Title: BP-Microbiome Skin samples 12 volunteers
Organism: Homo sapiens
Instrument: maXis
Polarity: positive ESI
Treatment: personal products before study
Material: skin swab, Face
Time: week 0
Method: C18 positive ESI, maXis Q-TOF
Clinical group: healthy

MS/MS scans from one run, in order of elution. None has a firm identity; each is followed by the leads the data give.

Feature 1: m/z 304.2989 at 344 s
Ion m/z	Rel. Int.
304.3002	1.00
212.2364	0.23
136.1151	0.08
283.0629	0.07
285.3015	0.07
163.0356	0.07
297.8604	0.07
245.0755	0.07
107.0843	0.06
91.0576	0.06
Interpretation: The ion is C21H38N+.

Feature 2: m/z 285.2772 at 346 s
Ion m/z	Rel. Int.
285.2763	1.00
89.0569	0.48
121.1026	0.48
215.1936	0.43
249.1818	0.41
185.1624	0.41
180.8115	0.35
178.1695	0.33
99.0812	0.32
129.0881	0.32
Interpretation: Tentative composition C18H37O2+. A better scan would help confirm this. Much of the strong signal is not assigned to this ion.

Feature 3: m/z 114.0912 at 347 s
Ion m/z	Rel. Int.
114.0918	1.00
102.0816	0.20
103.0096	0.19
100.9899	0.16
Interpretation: Tentative composition C6H12NO+.

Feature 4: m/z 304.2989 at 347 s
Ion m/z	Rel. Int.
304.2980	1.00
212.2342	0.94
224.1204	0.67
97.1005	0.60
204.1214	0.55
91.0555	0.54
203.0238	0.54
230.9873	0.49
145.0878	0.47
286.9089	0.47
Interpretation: Tentative composition C21H38N+. Much of the strong signal is not assigned to this ion.

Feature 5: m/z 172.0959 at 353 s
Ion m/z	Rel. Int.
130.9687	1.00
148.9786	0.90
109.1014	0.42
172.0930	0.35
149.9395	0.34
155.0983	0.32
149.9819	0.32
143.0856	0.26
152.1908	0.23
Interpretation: Tentative composition C8H14NO3+. A better scan would help confirm this. Much of the strong signal is not assigned to this ion.

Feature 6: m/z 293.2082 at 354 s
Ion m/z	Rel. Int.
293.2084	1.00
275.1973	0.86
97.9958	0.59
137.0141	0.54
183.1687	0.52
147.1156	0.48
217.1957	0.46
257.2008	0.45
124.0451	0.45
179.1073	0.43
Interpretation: Tentative composition C16H30NaO3+. This ion alone may not settle the call.

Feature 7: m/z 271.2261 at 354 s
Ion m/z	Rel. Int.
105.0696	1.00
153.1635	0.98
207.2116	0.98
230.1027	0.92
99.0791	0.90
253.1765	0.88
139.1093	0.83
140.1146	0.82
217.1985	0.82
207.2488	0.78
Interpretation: Tentative composition C16H31O3+. This ion alone may not settle the call. Much of the strong signal is not assigned to this ion.

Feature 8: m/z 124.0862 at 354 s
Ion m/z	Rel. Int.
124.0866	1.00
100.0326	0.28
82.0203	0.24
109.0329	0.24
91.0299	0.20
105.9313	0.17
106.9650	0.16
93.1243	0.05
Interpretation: The ion is C6H10N3+. A better scan would help confirm this. Much of the strong signal is not assigned to this ion.

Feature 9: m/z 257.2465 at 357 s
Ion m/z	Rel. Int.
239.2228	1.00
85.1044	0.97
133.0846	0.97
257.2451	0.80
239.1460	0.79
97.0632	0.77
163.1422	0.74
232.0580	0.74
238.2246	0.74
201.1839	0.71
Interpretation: Tentative composition C16H33O2+. A better scan would help confirm this. Much of the strong signal is not assigned to this ion.

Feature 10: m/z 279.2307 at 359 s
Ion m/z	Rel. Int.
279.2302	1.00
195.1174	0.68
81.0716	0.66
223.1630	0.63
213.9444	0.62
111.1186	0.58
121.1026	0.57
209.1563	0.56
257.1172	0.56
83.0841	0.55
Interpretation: The ion is C18H31O2+. A better scan would help confirm this. Much of the strong signal is not assigned to this ion.

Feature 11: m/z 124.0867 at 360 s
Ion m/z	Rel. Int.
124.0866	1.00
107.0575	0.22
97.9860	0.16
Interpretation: The ion is C6H10N3+. A better scan would help confirm this.

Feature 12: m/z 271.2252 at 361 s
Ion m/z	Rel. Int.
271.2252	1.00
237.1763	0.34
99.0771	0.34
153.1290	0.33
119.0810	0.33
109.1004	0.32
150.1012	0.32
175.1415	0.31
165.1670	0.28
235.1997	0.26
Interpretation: Tentative composition C16H31O3+. A better scan would help confirm this. Much of the strong signal is not assigned to this ion.

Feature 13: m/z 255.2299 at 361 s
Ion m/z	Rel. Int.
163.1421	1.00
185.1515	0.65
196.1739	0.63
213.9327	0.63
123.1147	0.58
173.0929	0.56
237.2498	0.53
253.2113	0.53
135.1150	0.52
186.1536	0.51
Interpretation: The ion is C16H31O2+. A better scan would help confirm this. Much of the strong signal is not assigned to this ion.

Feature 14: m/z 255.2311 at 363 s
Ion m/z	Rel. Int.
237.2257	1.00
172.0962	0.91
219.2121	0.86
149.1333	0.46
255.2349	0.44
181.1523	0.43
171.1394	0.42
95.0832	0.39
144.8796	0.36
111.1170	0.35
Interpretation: Tentative composition C16H31O2+. Much of the strong signal is not assigned to this ion.

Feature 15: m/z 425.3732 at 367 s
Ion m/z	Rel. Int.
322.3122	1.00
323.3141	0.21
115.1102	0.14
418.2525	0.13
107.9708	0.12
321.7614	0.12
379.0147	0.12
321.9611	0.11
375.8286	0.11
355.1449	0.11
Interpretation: Tentative composition C25H49N2O3+. Much of the strong signal is not assigned to this ion.

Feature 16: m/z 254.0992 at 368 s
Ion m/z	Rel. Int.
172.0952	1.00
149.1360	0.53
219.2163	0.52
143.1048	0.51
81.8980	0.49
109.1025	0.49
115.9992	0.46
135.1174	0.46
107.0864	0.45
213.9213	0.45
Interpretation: Low-mass fragments fit 109.1025 C8H13+.

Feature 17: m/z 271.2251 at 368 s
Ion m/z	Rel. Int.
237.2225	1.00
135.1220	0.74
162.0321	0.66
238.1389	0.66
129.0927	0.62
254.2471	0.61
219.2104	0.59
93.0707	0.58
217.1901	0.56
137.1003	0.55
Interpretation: Not annotated.

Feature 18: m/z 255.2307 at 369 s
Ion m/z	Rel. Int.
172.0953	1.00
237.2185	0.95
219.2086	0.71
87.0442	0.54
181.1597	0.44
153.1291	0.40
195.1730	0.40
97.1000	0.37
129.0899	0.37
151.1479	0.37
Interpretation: Tentative composition C16H31O2+.

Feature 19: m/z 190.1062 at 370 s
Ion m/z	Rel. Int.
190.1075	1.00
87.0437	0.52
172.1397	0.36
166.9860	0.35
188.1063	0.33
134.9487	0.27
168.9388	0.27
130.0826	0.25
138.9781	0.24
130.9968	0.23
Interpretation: Tentative composition C8H16NO4+. A better scan would help confirm this. Much of the strong signal is not assigned to this ion.

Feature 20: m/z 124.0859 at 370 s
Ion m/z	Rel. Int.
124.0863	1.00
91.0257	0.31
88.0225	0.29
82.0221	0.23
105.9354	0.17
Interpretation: Tentative composition C6H10N3+. A better scan would help confirm this.

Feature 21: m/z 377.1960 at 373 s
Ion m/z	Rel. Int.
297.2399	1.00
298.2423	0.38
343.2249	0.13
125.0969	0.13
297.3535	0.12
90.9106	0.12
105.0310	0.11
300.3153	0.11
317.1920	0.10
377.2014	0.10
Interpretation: Tentative composition C21H29O6+. This ion alone may not settle the call. Much of the strong signal is not assigned to this ion.

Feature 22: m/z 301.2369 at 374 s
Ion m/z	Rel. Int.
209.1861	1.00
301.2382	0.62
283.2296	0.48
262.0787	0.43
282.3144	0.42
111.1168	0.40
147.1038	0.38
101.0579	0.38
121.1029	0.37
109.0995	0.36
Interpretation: Tentative composition C17H33O4+. Much of the strong signal is not assigned to this ion.

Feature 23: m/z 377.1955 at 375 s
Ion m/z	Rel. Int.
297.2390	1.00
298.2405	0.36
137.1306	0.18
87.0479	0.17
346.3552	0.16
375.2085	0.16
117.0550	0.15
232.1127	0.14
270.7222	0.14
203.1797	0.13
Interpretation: Tentative composition C21H29O6+. This ion alone may not settle the call. Much of the strong signal is not assigned to this ion.

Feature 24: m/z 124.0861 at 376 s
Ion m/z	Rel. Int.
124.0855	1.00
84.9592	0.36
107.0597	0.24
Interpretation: Likely formula C6H9N3 ([M+H]+, ion C6H10N3+).

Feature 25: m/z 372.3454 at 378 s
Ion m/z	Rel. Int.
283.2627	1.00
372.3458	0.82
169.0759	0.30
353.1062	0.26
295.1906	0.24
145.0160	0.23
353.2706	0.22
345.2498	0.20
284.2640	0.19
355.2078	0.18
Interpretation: Tentative composition C22H46NO3+. A better scan would help confirm this. Much of the strong signal is not assigned to this ion.

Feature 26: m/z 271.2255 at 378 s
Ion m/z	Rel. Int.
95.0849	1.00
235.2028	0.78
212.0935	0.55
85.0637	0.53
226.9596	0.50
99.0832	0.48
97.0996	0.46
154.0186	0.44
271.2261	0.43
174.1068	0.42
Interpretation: Tentative composition C16H31O3+. A better scan would help confirm this.

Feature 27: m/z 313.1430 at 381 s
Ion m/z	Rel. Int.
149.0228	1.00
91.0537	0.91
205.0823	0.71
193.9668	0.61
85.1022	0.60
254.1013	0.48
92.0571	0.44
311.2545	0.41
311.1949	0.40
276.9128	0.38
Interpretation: [M+H]+ of C19H20O4; a weak lead is Benzyl butyl phthalate, CCCCOC(=O)c1ccccc1C(=O)OCc1ccccc1 or something close to it. Much of the strong signal is not assigned to this ion.

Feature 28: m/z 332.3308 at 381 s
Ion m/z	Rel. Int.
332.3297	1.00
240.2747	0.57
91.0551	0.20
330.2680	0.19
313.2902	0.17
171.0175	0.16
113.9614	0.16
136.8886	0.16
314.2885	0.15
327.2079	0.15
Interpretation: The ion is C23H42N+. Much of the strong signal is not assigned to this ion.

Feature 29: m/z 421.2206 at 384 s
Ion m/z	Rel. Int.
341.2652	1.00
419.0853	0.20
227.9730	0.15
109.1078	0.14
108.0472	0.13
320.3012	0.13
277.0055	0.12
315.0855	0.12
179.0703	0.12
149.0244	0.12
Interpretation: Tentative composition C18H38NaO7S+. A better scan would help confirm this.

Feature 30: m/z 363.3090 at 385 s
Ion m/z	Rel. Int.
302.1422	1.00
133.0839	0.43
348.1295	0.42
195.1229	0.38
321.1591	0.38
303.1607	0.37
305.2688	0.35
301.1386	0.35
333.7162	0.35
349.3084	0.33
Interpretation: Not annotated.

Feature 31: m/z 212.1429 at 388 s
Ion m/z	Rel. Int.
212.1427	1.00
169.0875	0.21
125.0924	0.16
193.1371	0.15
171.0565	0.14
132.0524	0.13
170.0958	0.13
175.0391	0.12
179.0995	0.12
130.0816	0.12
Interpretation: Tentative composition C15H18N+.

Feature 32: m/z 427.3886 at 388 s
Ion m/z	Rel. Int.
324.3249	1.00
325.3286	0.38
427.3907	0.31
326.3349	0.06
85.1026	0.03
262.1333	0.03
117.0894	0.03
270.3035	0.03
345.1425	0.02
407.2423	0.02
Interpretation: [M+H]+ of C25H50N2O3; a weak lead is carboxymethyl-dimethyl-[3-(octadecanoylamino)propyl]azanium, CCCCCCCCCCCCCCCCCC(=O)NCCC[N+](C)(C)CC(=O)[O-] or something close to it. A better scan would help confirm this. Confidence 0.52.
Assigned peaks: 427.3907 = C25H51N2O3+ (precursor); 324.3249 = C21H42NO+
Chance of each structure for C25H50N2O3 [M+H]+: 52% carboxymethyl-dimethyl-[3-(octadecanoylamino)propyl]azanium, CCCCCCCCCCCCCCCCCC(=O)NCCC[N+](C)(C)CC(=O)[O-]; 3% CC(C)CCCCCCCCCCCCCCC(=O)NCCC[N+](C)(C)CC(=O)[O-]; 45% other

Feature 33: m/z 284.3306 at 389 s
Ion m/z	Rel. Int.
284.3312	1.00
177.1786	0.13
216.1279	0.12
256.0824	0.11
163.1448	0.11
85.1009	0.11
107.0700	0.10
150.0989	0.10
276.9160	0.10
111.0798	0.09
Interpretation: Low-mass fragments fit 85.1009 C6H13+.

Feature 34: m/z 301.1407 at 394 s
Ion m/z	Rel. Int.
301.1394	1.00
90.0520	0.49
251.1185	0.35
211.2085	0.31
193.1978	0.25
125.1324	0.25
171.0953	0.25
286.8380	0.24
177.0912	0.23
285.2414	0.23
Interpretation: Tentative composition C16H22NaO4+. A better scan would help confirm this. Much of the strong signal is not assigned to this ion.
